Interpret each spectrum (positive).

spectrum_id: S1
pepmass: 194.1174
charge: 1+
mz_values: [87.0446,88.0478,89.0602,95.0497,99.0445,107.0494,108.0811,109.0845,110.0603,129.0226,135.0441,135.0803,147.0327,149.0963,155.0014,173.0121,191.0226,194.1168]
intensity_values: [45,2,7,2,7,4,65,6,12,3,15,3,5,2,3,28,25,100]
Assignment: Precursor loses C3H9N to 135.0441. Ion formula C11H16NO2+; adduct and structure open. A better scan would help confirm this. RT 32 s.

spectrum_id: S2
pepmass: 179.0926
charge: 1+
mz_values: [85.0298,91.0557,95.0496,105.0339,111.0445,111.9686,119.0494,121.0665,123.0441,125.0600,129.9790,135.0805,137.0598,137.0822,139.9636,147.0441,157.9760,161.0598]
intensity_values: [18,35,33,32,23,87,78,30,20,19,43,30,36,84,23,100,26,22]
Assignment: Precursor loses C2H2O to 137.0822. Best ion formula, uncertain: C8H11N4O+. A better scan would help confirm this. RT 31 s.

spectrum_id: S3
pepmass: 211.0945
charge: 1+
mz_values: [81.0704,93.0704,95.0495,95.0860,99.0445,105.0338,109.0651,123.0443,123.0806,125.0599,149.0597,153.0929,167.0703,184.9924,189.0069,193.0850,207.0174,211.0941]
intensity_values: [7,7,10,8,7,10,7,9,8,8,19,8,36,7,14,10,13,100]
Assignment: Precursor loses H2O to 193.0850. Best ion formula, uncertain: C9H16NaO4+. A better scan would help confirm this. RT 44 s.

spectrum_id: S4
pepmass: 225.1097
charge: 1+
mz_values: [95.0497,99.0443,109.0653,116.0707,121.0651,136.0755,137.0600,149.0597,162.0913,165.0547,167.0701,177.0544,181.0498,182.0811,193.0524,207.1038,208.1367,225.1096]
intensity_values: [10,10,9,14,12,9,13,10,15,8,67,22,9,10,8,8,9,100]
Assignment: Fragment formulas: 137.0600 C8H9O2+, 121.0651 C8H9O+, 99.0443 C5H7O2+. Best ion formula, uncertain: C10H18NaO4+. RT 35 s.

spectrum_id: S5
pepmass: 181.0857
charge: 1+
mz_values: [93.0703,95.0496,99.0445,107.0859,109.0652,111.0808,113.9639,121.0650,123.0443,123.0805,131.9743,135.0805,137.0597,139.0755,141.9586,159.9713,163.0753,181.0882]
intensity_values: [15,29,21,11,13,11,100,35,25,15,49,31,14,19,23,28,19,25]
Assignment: Precursor loses H2O to 163.0753, C2H2O to 139.0755, CH2O2 to 135.0805, C2H4O2 to 121.0650. Main product ions: 135.0805 C9H11O+, 121.0650 C8H9O+. Best ion formula, uncertain: C10H13O3+. RT 41 s.

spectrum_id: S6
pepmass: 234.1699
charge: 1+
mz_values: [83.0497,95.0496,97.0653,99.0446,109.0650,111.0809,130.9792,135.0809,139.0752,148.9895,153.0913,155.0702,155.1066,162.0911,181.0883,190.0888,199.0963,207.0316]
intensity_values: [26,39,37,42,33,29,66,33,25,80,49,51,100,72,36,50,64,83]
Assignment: Main product ions: 155.1066 C9H15O2+, 153.0913 C9H13O2+, 99.0446 C5H7O2+, 95.0496 C6H7O+. Ion C11H24NO4+, likely [M+NH4]+ of C11H20O4; structure open. Much of the strong signal is not assigned to this ion. RT 38 s.

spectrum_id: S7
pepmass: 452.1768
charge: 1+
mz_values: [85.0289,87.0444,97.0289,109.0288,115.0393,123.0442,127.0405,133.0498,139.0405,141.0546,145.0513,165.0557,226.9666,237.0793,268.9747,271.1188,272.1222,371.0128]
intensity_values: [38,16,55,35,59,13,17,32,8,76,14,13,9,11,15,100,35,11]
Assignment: Assigned ions: 271.1188 C13H19O6+, 141.0546 C7H9O3+, 115.0393 C5H7O3+, 109.0288 C6H5O2+, 97.0289 C5H5O2+, 85.0289 C4H5O2+. [M+NH4]+ of C18H26O12; a weak lead is COc1cc(OC2OC(COC3OCC(O)(CO)C3O)C(O)C(O)C2O)ccc1O or something close to it. RT 39 s.

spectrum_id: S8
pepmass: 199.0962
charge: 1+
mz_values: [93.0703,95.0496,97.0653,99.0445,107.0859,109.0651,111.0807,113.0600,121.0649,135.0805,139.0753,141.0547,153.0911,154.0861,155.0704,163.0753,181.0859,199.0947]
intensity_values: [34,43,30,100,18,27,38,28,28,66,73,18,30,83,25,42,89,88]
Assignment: Precursor loses H2O to 181.0859, 2 H2O to 163.0753, C2H4O2 to 139.0753, CH2O2 + H2O to 135.0805. Low-mass fragments fit 154.0861 C8H12NO2+, 135.0805 C9H11O+, 99.0445 C5H7O2+. No formula scored well. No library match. RT 45 s.

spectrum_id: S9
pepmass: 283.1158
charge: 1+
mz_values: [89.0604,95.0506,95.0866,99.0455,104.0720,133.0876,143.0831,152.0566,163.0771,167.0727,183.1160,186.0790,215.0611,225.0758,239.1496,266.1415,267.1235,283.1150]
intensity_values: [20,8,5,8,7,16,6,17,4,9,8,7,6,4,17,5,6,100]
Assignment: No formula scored well. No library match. RT 46 s.

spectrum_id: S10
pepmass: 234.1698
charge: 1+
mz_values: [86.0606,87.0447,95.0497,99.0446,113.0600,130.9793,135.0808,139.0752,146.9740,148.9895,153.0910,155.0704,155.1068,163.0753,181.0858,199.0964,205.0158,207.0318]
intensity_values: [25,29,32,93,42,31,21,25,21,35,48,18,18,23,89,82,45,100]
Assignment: Assigned ions: 153.0910 C9H13O2+, 113.0600 C6H9O2+, 99.0446 C5H7O2+. Best ion formula, uncertain: C11H24NO4+. Much of the strong signal is not assigned to this ion. RT 44 s.

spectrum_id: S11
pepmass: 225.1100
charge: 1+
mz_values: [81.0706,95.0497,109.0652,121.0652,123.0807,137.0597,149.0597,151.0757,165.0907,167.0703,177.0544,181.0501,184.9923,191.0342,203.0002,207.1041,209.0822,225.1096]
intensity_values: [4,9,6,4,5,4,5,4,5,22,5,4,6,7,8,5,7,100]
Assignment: Fragments: 165.0907 C10H13O2+, 151.0757 C9H11O2+, 109.0652 C7H9O+, 95.0497 C6H7O+. Ion C10H18NaO4+, likely [M+Na]+ of C10H18O4; structure open. RT 46 s.

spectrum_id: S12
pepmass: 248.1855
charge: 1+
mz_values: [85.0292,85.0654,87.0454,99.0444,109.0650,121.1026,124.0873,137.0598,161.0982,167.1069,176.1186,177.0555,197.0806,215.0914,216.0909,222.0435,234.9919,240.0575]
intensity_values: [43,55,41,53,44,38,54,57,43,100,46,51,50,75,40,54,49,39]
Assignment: Assigned ions: 167.1069 C10H15O2+, 85.0654 C5H9O+. Best ion formula, uncertain: C12H26NO4+. Much of the strong signal is not assigned to this ion. RT 35 s.

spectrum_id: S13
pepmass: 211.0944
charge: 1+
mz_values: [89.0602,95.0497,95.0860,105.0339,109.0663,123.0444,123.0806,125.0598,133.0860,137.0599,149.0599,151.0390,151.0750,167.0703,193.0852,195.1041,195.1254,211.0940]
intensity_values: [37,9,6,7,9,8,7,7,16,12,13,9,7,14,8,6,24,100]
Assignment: Precursor loses H2O to 193.0852. Best ion formula, uncertain: C9H16NaO4+. A better scan would help confirm this. RT 38 s.

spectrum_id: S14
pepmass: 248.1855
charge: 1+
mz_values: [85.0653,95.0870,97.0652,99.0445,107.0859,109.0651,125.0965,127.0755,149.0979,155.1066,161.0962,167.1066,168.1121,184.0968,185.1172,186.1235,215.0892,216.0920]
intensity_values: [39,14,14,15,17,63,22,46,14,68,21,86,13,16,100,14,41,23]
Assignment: Fragment formulas: 185.1172 C10H17O3+, 167.1066 C10H15O2+, 155.1066 C9H15O2+, 127.0755 C7H11O2+, 109.0651 C7H9O+, 85.0653 C5H9O+. Ion C12H26NO4+, likely [M+NH4]+ of C12H22O4; structure open. RT 48 s.

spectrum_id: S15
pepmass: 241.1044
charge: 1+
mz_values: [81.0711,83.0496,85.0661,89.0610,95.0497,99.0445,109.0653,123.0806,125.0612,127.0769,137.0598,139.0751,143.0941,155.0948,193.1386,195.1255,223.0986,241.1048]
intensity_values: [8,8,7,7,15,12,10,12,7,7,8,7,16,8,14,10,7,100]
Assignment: Ion formula C10H18NaO5+; adduct and structure open. This ion alone may not settle the call. RT 43 s.

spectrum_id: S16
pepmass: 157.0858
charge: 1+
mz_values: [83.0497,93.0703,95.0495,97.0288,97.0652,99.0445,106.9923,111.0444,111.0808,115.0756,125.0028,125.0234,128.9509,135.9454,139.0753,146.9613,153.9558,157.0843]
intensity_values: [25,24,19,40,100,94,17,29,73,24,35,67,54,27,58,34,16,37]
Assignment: Precursor loses H2O to 139.0753, CH2O2 to 111.0808, C2H6O to 111.0444, C2H4O2 to 97.0652. Ion C8H13O3+, likely [M+H]+ of C8H12O3; structure open. A better scan would help confirm this. RT 38 s.

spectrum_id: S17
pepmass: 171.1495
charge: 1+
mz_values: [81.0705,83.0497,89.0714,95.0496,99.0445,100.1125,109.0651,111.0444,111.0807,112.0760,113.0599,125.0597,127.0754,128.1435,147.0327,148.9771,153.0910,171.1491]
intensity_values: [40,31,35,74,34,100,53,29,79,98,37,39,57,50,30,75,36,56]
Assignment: Precursor loses HNCO to 128.1435, C3H9N to 112.0760. Best ion formula, uncertain: C9H19N2O+. A better scan would help confirm this. Much of the strong signal is not assigned to this ion. RT 31 s.

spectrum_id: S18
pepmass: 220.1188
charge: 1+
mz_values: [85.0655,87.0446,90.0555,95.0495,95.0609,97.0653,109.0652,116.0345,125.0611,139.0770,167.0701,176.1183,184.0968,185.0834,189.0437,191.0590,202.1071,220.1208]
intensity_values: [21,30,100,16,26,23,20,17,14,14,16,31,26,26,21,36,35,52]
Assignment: Low-mass fragments fit 95.0609 C5H7N2+, 90.0555 C3H8NO2+, 87.0446 C4H7O2+. No formula scored well. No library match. RT 42 s.

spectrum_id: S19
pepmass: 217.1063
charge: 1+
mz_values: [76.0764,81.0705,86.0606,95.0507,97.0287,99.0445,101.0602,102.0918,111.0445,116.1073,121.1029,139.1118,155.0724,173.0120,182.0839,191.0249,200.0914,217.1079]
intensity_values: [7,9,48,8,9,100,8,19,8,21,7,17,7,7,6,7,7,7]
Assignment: Best ion formula, uncertain: C9H14N4NaO+. A better scan would help confirm this. RT 31 s.

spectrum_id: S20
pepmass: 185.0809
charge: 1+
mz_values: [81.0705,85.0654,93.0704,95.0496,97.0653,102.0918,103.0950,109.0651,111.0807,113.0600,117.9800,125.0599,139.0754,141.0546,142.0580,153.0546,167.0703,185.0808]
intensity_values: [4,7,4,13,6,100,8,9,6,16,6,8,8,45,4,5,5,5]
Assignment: Fragments: 141.0546 C7H9O3+, 113.0600 C6H9O2+, 95.0496 C6H7O+. Ion C9H13O4+, likely [M+H]+ of C9H12O4; structure open. Much of the strong signal is not assigned to this ion. RT 36 s.

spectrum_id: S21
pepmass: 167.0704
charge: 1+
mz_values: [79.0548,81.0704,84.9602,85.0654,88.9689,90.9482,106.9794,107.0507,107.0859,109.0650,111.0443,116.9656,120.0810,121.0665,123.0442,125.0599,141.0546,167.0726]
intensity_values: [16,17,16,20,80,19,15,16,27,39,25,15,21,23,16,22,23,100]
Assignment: Precursor loses C2H2O to 125.0599, C3H2O3 to 81.0704. Low-mass fragments fit 111.0443 C6H7O2+, 109.0650 C7H9O+, 107.0859 C8H11+. No formula scored well. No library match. RT 32 s.

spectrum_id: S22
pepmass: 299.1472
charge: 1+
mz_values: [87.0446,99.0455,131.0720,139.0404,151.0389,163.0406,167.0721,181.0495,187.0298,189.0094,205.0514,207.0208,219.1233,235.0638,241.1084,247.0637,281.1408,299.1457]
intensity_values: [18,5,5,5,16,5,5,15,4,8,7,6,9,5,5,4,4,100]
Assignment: Best ion formula, uncertain: C13H24NaO6+. A better scan would help confirm this. RT 45 s.

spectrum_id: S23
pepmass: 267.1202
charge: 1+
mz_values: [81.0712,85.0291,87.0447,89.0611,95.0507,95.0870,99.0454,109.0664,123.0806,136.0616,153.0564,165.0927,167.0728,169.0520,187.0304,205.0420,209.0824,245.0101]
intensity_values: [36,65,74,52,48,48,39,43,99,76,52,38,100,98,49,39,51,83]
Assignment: Low-mass fragments fit 136.0616 C5H6N5+, 87.0447 C4H7O2+, 85.0291 C4H5O2+. Possible markers: 136.0616 (protonated adenine). No formula scored well. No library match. RT 48 s.

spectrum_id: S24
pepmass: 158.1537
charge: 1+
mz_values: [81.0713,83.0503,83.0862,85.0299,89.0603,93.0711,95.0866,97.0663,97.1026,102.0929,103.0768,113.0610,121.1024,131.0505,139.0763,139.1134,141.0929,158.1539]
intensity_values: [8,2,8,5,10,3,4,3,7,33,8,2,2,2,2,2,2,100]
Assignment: Best ion formula, uncertain: C9H20NO+. RT 30 s.

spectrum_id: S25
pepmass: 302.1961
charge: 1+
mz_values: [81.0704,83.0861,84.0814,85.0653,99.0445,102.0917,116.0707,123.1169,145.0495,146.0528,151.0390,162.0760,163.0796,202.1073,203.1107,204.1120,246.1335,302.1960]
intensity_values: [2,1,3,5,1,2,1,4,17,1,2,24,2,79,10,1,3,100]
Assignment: Peaks explained: 202.1073 C9H16NO4+, 162.0760 C6H12NO4+, 145.0495 C6H9O4+, 123.1169 C9H15+, 85.0653 C5H9O+. [M+H]+ of C15H27NO5, probably CC1(C)CC(O)CC(C)(C)N1CCOC(=O)CCC(=O)O. RT 37 s.
Ranked candidates for C15H27NO5 [M+H]+: CC1(C)CC(O)CC(C)(C)N1CCOC(=O)CCC(=O)O: 73% | other: 27%

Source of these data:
Listed for the study as a whole: Homo sapiens, environmental samples
Acquired on: Orbitrap (Q-Exactive)
Preparation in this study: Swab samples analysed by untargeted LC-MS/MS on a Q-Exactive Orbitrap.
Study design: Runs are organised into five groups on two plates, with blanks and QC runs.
Material: swab
